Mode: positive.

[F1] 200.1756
strong (>30%): 70.066 [C4H8N+] 112.076 [C6H10NO+]
medium (5-30%): 72.081 [C4H10N+] 84.081 [C5H10N+] 89.108 [C4H13N2+] 114.091 [C6H12NO+] 143.118 [C7H15N2O+] 157.133 [C8H17N2O+]
Annotation: Ion C10H22N3O+, likely [M+H]+ of C10H21N3O; structure open. Eluted at 60 s.

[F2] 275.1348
strong (>30%): 70.066 [C4H8N+] 112.087 [C5H10N3+] 116.071 [C5H10NO2+] 175.119 [C6H15N4O2+] 275.135 [precursor]
medium (5-30%): 60.056 142.948 198.076 [C9H12NO4+] 216.086 [C7H12N4O4+•] 240.097 [C10H14N3O4+]
Annotation: Tentatively 5-carbamimidamido-2-(3-carboxypropanoylamino)pentanoic acid, NC(N)=NCCCC(NC(=O)CCC(=O)O)C(=O)O or a related isomer (C10H18N4O5, [M+H]+). Likely class: Carboxylic acids and derivatives. Eluted at 60 s.
Chance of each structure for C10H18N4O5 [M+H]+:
- 5-carbamimidamido-2-(3-carboxypropanoylamino)pentanoic acid, NC(N)=NCCCC(NC(=O)CCC(=O)O)C(=O)O, p=0.11
- something else, p=0.89

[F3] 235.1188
strong (>30%): 106.050 110.072 [C5H8N3+ histidine immonium] 118.086 [C5H12NO2+] 216.806 235.119 [precursor]
medium (5-30%): 60.045 [C2H6NO+] 70.066 [C4H8N+ pyrrolinium (proline/pyrrolidine immonium)] 84.045 [C4H6NO+] 149.030 172.952
Annotation: Likely Cyclo(his-pro), O=C1C(Cc2cnc[nH]2)N=C(O)C2CCCN12 (C11H14N4O2, [M+H]+). Likely class: Carboxylic acids and derivatives. This scan alone may not settle the call. Eluted at 63 s.
Chance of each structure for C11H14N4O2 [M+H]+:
- Cyclo(his-pro), O=C1C(Cc2cnc[nH]2)N=C(O)C2CCCN12, p=0.75
- C=CCC1NC(=O)C(Cc2cnc[nH]2)NC1=O (in silico), p=0.03
- something else, p=0.22

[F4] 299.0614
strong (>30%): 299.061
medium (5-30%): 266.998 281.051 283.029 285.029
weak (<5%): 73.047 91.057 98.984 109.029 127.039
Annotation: Likely metal adduct ion. Eluted at 65 s.

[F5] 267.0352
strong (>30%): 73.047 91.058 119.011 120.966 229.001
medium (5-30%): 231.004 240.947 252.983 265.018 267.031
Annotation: Likely siloxane background ion. This scan alone may not settle the call. Eluted at 67 s.

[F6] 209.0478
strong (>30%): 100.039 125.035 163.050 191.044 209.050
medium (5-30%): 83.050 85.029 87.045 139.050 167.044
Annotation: Formula: undetermined. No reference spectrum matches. Eluted at 68 s.

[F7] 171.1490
strong (>30%): 72.045 [C3H6NO+] 89.071 [C3H9N2O+] 171.149 [precursor]
medium (5-30%): 55.055 [C4H7+] 83.086 [C6H11+] 100.076 [C5H10NO+] 112.112 [C7H14N+]
weak (<5%): 115.964 128.107 [C7H14NO+]
Annotation: Ion C9H19N2O+, likely [M+H]+ of C9H18N2O; structure open. Eluted at 77 s.
Chance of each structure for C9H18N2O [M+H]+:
- 3-Cyclohexyl-1,1-dimethylurea, CN(C)C(=O)NC1CCCCC1, p=0.28
- something else, p=0.72

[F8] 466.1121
strong (>30%): 154.032 [C7H8NOS+] 155.016 [C7H7O2S+] 162.022 [C5H8NO3S+] 180.995 [C8H5O3S+] 198.022 [C8H8NO3S+] 216.032 [C8H10NO4S+] 234.043 [C8H12NO5S+] 255.043 273.053 [C10H13N2O5S+] 319.059 [C11H15N2O7S+]
Annotation: Ion C16H24N3O11S+, likely [M+H]+ of C16H23N3O11S; structure open. Likely class: Carboxylic acids and derivatives. Eluted at 83 s.

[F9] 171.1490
strong (>30%): 72.045 [C3H6NO+] 89.071 [C3H9N2O+] 171.149 [precursor]
medium (5-30%): 55.055 [C4H7+] 83.086 [C6H11+] 100.076 [C5H10NO+] 111.056
weak (<5%): 153.065
Annotation: Ion C9H19N2O+, likely [M+H]+ of C9H18N2O; structure open. Eluted at 83 s.
Chance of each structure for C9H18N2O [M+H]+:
- 3-Cyclohexyl-1,1-dimethylurea, CN(C)C(=O)NC1CCCCC1, p=0.28
- something else, p=0.72

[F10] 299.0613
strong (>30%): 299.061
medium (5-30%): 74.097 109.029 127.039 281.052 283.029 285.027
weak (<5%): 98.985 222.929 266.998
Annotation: Precursor loses H2O to 281.052. Small ions: 74.097 C4H12N+. Formula: undetermined. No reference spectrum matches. Eluted at 84 s.

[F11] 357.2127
strong (>30%): 70.066 [C4H8N+] 147.076 [C5H11N2O3+] 244.129 [C10H18N3O4+]
medium (5-30%): 84.045 [C4H6NO+] 86.097 [C5H12N+] 91.057 130.050 [C5H8NO3+] 177.033 183.149 [C10H19N2O+] 227.103 [C10H15N2O4+]
Annotation: Tentatively Ile-Pro-Gln, CCC(C)C(N)C(=O)N1CCCC1C(=O)NC(CCC(N)=O)C(=O)O or a related isomer (C16H28N4O5, [M+H]+). Eluted at 84 s.
Chance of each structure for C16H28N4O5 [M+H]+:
- Leu-Pro-Gln, CC(C)CC(N)C(=O)N1CCCC1C(=O)NC(CCC(N)=O)C(=O)O, p=0.24
- Ile-Pro-Gln, CCC(C)C(N)C(=O)N1CCCC1C(=O)NC(CCC(N)=O)C(=O)O, p=0.15
- something else, p=0.61

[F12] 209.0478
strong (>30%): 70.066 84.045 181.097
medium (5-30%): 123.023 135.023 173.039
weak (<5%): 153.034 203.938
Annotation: Reads as calcium adduct ion (CaC9H13O3+). This scan alone may not settle the call. Eluted at 86 s.

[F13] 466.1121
strong (>30%): 154.032 [C7H8NOS+] 155.016 [C7H7O2S+] 162.022 [C5H8NO3S+] 180.995 [C8H5O3S+] 198.022 [C8H8NO3S+] 216.032 [C8H10NO4S+] 234.043 255.043 [C10H11N2O4S+] 273.053 [C10H13N2O5S+] 319.059
Annotation: Ion C16H24N3O11S+, likely [M+H]+ of C16H23N3O11S; structure open. Eluted at 88 s.

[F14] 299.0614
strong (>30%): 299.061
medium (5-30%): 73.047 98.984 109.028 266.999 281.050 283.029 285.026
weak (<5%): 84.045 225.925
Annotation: Precursor loses H2O to 281.050. Small ions: 84.045 C4H6NO+. Formula: undetermined. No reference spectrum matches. Eluted at 89 s.

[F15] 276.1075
strong (>30%): 138.055 [C7H8NO2+]
medium (5-30%): 84.045 [C4H6NO+] 96.045 [C5H6NO+] 126.055 [C6H8NO2+] 144.065 [C6H10NO3+] 168.065 [C8H10NO3+] 186.076 [C8H12NO4+]
weak (<5%): 86.024 [C3H4NO2+] 98.061 [C5H8NO+]
Annotation: Likely N-Acetylmuramic Acid, CC(=O)NC1C(O)OC(CO)C(O)C1OC(C)C(=O)O (C11H19NO8, [M+H-H2O]+). Likely class: Organooxygen compounds. Eluted at 89 s.
Chance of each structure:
- N-Acetylmuramic Acid, CC(=O)NC1C(O)OC(CO)C(O)C1OC(C)C(=O)O as [M+H-H2O]+, p=0.77
- CC(O)=NC1C2OCC(O2)C(O)C1OC(C)C(=O)O as [M+H]+, p=0.13
- something else, p=0.10

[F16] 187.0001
strong (>30%): 98.984 [H4O4P+] 140.995 [C2H6O5P+]
medium (5-30%): 72.938 88.022 90.948 113.964 131.974
Annotation: Likely 3-phosphoglyceric acid, O=C(O)C(O)COP(=O)(O)O (C3H7O7P, [M+H]+). Eluted at 90 s.
Chance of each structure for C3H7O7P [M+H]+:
- 3-phosphoglyceric acid, O=C(O)C(O)COP(=O)(O)O, p=0.73
- 2-phosphoglyceric acid, O=C(O)C(CO)OP(=O)(O)O, p=0.07
- something else, p=0.20

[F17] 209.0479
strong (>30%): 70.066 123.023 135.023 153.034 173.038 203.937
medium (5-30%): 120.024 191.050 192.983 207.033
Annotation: Reads as calcium adduct ion (CaC9H13O3+). This scan alone may not settle the call. Eluted at 92 s.

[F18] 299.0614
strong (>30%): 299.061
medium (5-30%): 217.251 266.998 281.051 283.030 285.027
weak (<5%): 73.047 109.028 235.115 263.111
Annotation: Likely metal adduct ion. Eluted at 94 s.

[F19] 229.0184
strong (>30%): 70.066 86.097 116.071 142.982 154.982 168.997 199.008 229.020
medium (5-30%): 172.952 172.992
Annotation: Precursor loses CH2O to 199.008, C2H4O2 to 168.997. Formula: undetermined. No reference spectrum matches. Eluted at 96 s.

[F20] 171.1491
strong (>30%): 72.045 [C3H6NO+] 89.071 [C3H9N2O+] 171.149 [precursor]
medium (5-30%): 55.055 [C4H7+] 83.086 [C6H11+] 125.071 153.066
weak (<5%): 100.076 [C5H10NO+]
Annotation: Ion C9H19N2O+, likely [M+H]+ of C9H18N2O; structure open. Eluted at 96 s.
Chance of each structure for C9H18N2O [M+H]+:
- 3-Cyclohexyl-1,1-dimethylurea, CN(C)C(=O)NC1CCCCC1, p=0.28
- something else, p=0.72

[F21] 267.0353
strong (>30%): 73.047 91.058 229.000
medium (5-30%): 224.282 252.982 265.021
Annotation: Likely siloxane background ion. This scan alone may not settle the call. Eluted at 96 s.

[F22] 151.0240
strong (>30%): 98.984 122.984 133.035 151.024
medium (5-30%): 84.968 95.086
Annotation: Likely inorganic or metal-containing ion. Eluted at 97 s.

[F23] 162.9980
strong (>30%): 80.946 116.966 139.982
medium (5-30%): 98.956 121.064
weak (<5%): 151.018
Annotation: Likely inorganic or metal-containing ion. Eluted at 97 s.

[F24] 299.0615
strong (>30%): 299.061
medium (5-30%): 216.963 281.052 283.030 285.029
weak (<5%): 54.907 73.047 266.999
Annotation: Likely metal adduct ion. Eluted at 100 s.

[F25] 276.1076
strong (>30%): 138.055 [C7H8NO2+] 144.066 [C6H10NO3+]
medium (5-30%): 84.045 [C4H6NO+] 98.060 [C5H8NO+] 126.055 [C6H8NO2+] 168.065 [C8H10NO3+] 186.076 [C8H12NO4+]
weak (<5%): 67.095 73.052 96.044 [C5H6NO+]
Annotation: Likely N-Acetylmuramic Acid, CC(=O)NC1C(O)OC(CO)C(O)C1OC(C)C(=O)O (C11H19NO8, [M+H-H2O]+). Likely class: Organooxygen compounds. Eluted at 101 s.
Chance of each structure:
- N-Acetylmuramic Acid, CC(=O)NC1C(O)OC(CO)C(O)C1OC(C)C(=O)O as [M+H-H2O]+, p=0.77
- CC(O)=NC1C2OCC(O2)C(O)C1OC(C)C(=O)O as [M+H]+, p=0.13
- something else, p=0.10

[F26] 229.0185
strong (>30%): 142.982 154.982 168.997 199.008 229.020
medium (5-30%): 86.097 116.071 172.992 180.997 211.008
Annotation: Precursor loses H2O to 211.008, CH2O to 199.008, C2H4O2 to 168.997. Formula: undetermined. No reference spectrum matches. Eluted at 102 s.

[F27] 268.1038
strong (>30%): 136.062 [C5H6N5+]
Annotation: Ion C10H14N5O4+, likely [M+H]+ of C10H13N5O4; structure open. Eluted at 103 s.
Chance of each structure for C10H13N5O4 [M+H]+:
- 2-(hydroxymethyl)-5-(2-imino-1H-purin-9-yl)oxolane-3,4-diol, N=c1nc2c(c[nH]1)ncn2C1OC(CO)C(O)C1O, p=0.20
- Adenosine, Nc1ncnc2c1ncn2C1OC(CO)C(O)C1O, p=0.09
- Nc1nncc2c1ncn2C1OC(CO)C(O)C1O, p=0.05
- something else, p=0.66

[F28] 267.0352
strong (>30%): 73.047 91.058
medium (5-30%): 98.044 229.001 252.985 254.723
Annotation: Likely siloxane background ion. This scan alone may not settle the call. Eluted at 104 s.

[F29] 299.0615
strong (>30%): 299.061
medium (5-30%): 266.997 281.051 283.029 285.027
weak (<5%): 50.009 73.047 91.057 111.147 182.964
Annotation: Likely metal adduct ion. Eluted at 106 s.

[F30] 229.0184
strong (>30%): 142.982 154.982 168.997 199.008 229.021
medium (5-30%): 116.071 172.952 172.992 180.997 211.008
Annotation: Precursor loses H2O to 211.008, CH2O to 199.008, C2H4O2 to 168.997. Formula: undetermined. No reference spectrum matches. Eluted at 108 s.

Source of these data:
Species: Escherichia coli
MS platform: Q Exactive HF
Preparation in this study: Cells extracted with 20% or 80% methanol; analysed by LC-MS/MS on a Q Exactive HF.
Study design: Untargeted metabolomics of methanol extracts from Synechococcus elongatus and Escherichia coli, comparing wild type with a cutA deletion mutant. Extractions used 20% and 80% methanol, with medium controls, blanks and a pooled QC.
Sample metadata: strain: BW25113; genotype: wild type; extract: 80% methanol
Study: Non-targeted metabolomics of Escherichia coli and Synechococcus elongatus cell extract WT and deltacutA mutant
Tags: CutA, PII-like
